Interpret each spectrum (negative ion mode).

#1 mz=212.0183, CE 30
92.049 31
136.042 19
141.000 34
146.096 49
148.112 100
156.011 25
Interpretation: No confident match or formula. The spectrum may be mixed. It comes off at 318 s.

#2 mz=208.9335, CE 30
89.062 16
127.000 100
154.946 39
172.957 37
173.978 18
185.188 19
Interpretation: Likely inorganic or metal-containing ion. This scan alone may not settle the call. (p = 0.78). It comes off at 318 s.

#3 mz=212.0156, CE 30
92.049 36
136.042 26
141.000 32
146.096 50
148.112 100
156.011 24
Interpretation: No annotation. The spectrum may be mixed. It comes off at 318 s.

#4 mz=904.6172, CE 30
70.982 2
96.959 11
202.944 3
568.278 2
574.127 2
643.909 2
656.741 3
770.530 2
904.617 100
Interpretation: Probably SHexCer 42:2;O3, C48H91NO12S, as [M-H]-. (p = 0.72). It comes off at 318 s.
Peak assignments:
- 96.959: HO4S-
- 568.278: C25H46NO11S-
- 770.530: C43H78O9S-•
- 904.617: C48H90NO12S- (precursor)

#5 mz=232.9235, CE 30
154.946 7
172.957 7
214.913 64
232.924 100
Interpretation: Likely inorganic or metal-containing ion. (p = 0.80). It comes off at 319 s.

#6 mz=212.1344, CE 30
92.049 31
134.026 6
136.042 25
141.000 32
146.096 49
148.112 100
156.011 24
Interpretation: Unknown. The spectrum may be mixed. It comes off at 319 s.

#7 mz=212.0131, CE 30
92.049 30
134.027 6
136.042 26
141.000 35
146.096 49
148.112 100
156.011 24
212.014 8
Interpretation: Unknown. The spectrum may be mixed. It comes off at 319 s.

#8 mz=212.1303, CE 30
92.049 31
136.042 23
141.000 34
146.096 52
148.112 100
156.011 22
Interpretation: Not annotated. The spectrum may be mixed. It comes off at 319 s.

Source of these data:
Instrument: Thermo Q Exactive Plus Orbitrap
Run type: pooled QC
Method: CSH, negative mode
Run details: material: Jejunum
Project: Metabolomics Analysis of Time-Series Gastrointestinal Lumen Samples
